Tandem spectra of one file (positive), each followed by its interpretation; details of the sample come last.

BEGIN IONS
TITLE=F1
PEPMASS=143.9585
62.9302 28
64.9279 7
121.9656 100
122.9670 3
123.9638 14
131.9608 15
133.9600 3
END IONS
Reads as inorganic or metal-containing ion. Observed at 12.6 min.

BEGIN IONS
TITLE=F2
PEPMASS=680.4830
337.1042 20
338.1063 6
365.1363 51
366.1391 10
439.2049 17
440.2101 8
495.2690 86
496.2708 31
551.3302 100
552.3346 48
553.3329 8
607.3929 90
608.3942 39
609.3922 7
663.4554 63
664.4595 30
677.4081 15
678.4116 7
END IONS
Likely Tris(2,4-di-tert-butylphenyl)phosphate, CC(C)(C)c1ccc(OP(=O)(Oc2ccc(C(C)(C)C)cc2C(C)(C)C)Oc2ccc(C(C)(C)C)cc2C(C)(C)C)c(C(C)(C)C)c1 (C42H63O4P, [M+NH4]+). Likely class: Organic phosphoric acids and derivatives. Observed at 11.9 min.
Chance of each structure for C42H63O4P [M+NH4]+: Tris(2,4-di-tert-butylphenyl)phosphate, CC(C)(C)c1ccc(OP(=O)(Oc2ccc(C(C)(C)C)cc2C(C)(C)C)Oc2ccc(C(C)(C)C)cc2C(C)(C)C)c(C(C)(C)C)c1, p=0.82; not listed, p=0.18
Assigned peaks: 663.4554 C42H64O4P+ loss of NH3; 607.3929 C38H56O4P+ loss of C4H11N; 551.3302 C34H48O4P+ loss of C8H19N; 495.2690 C30H40O4P+ loss of C12H27N; 439.2049 C26H32O4P+

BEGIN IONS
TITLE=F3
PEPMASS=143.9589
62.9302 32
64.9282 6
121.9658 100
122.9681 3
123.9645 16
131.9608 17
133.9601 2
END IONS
Reads as inorganic or metal-containing ion. Observed at 11.6 min.

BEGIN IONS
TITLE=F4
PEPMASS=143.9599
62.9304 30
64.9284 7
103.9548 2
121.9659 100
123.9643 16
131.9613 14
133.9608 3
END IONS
Reads as inorganic or metal-containing ion. Observed at 12.2 min.

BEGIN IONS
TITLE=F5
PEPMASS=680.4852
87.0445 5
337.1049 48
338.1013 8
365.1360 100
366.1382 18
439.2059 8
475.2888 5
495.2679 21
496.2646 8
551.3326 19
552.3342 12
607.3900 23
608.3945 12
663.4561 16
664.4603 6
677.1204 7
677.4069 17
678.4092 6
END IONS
Tentative composition C42H67NO4P+. A better scan would help confirm this. Observed at 11.9 min.

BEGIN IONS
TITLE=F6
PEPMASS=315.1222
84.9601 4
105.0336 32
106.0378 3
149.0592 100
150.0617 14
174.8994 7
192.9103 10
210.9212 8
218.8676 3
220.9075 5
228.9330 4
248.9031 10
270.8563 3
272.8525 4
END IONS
Formula candidates: C18H19O5+ 0.31. Observed at 13.5 min.

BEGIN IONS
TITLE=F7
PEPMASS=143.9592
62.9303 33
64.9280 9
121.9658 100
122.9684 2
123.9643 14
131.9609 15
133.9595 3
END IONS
Reads as inorganic or metal-containing ion. Observed at 12.6 min.

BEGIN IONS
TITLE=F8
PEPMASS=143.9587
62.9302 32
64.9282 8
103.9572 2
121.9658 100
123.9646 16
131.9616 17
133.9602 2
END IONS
Reads as inorganic or metal-containing ion. Observed at 12.4 min.

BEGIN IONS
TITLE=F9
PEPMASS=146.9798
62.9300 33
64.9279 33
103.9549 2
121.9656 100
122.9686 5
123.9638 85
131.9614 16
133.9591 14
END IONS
Reads as inorganic or metal-containing ion. Observed at 13.1 min.

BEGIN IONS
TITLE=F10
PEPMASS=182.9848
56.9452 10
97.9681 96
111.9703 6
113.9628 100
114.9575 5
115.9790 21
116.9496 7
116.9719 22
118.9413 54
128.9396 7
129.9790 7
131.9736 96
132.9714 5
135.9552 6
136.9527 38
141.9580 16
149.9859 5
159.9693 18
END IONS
Reads as inorganic or metal-containing ion. Observed at 13.6 min.

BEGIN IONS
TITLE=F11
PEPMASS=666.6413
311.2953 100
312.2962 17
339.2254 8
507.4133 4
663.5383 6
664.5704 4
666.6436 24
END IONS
Formula candidates: C42H84NO4+ 0.45. Observed at 12.8 min.

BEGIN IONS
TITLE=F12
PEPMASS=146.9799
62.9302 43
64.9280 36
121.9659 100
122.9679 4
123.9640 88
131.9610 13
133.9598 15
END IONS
Reads as inorganic or metal-containing ion. Observed at 12.7 min.

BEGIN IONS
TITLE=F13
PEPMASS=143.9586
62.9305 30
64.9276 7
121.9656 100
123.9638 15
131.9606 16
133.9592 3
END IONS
Reads as inorganic or metal-containing ion. Observed at 12.3 min.

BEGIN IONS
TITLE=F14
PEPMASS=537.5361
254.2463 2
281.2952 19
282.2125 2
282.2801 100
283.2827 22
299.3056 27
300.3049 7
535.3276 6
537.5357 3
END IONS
Tentatively N-[2-(hexadecanoylamino)ethyl]hexadecanamide, CCCCCCCCCCCCCCCC(=O)NCCNC(=O)CCCCCCCCCCCCCCC or a related isomer (C34H68N2O2, [M+H]+). Likely class: Fatty Acyls. Observed at 11.9 min.
Chance of each structure for C34H68N2O2 [M+H]+: N-[2-(hexadecanoylamino)ethyl]hexadecanamide, CCCCCCCCCCCCCCCC(=O)NCCNC(=O)CCCCCCCCCCCCCCC, p=0.68; not listed, p=0.32
Assigned peaks: 537.5357 C34H69N2O2+ (precursor); 299.3056 C18H39N2O+; 282.2801 C18H36NO+; 281.2952 C18H37N2+

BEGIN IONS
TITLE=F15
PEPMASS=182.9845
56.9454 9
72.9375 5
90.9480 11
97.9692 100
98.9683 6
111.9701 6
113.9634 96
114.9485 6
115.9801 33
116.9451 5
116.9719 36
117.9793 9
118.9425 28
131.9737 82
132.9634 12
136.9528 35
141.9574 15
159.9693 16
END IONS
Reads as inorganic or metal-containing ion. Observed at 13.5 min.

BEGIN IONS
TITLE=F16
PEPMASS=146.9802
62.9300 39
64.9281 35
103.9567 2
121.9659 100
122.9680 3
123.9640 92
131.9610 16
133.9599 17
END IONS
Reads as inorganic or metal-containing ion. Observed at 12.2 min.

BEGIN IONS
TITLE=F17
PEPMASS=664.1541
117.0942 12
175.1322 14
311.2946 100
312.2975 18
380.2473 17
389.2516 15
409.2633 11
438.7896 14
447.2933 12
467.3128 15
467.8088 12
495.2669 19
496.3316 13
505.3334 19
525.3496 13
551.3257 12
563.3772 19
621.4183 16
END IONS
Not annotated. Observed at 11.8 min.

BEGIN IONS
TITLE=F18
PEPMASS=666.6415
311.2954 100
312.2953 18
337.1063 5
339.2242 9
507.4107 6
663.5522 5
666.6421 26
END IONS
Formula candidates: C42H84NO4+ 0.45. Observed at 12.8 min.

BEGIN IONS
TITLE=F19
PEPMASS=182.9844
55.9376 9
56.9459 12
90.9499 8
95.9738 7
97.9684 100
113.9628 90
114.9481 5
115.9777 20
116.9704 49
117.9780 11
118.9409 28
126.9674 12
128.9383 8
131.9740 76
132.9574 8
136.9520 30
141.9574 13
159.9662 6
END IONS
Reads as inorganic or metal-containing ion. Observed at 13.4 min.

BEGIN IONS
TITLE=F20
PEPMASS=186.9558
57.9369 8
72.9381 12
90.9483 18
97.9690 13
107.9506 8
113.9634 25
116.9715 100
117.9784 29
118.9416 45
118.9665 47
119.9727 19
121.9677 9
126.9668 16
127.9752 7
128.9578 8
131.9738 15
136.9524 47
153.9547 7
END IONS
Reads as inorganic or metal-containing ion. Observed at 13.3 min.

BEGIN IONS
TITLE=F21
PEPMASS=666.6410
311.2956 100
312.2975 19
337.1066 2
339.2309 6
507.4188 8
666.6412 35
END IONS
Tentative composition C42H84NO4+. Observed at 12.1 min.
Chance of each structure for C42H84NO4 [M]+: dimethylbis[2-(octadecanoyloxy)ethyl]azanium, CCCCCCCCCCCCCCCCCC(=O)OCC[N+](C)(C)CCOC(=O)CCCCCCCCCCCCCCCCC, p=0.30; not listed, p=0.70
Assigned peaks: 666.6412 C42H84NO4+ (precursor); 311.2956 C20H39O2+

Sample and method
Instrument: maXis
Run type: blank
Method: solvent blank
Study: GFOP - Food - Plate2 fruit vegetable
Tags: Global FoodOmics, GFOP, Food, fruit, vegetable, microbiome
